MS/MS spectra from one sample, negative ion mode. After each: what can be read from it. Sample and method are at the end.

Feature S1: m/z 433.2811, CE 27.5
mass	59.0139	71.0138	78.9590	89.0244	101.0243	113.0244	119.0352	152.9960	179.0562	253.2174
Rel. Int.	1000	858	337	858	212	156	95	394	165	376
label	C2H3O2-	C3H3O2-	-	C3H5O3-	C4H5O3-	C5H5O3-	C4H7O4-	-	C6H11O6-	C16H29O2- (loss of C6H12O6)
Result: Ion formula probably C22H41O8-. Estimated probability 0.80.

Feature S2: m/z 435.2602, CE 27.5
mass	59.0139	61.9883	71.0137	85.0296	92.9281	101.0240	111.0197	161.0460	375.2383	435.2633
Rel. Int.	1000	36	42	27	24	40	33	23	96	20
label	C2H3O2-	-	C3H3O2-	-	-	C4H5O3-	-	-	C19H35O7- (loss of C2H4O2)	precursor
Result: Ion formula probably C21H39O9-. Estimated probability 0.77.
Structure candidates for C19H36O7 [M+CH3COO]-, most likely first: CC(CCC1C(C)CC(O)CC1(C)C)OC1OC(CO)C(O)C(O)C1O 6% | CC(O)CCC1C(C)CC(OC2OC(CO)C(O)C(O)C2O)CC1(C)C 5% | other 89%

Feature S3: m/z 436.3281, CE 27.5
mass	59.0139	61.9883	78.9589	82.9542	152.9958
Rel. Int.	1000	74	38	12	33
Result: Candidate ion formulas, none certain: C22H46NO7- (72% of fragment height). Small ions: 59.0139 C2H3O2-.

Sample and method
Source given for the study: Manihot esculenta
Acquired on: Q Exactive
Dataset: Reference metabolome of Manihot esculenta, several tissues, redundant spectra removed
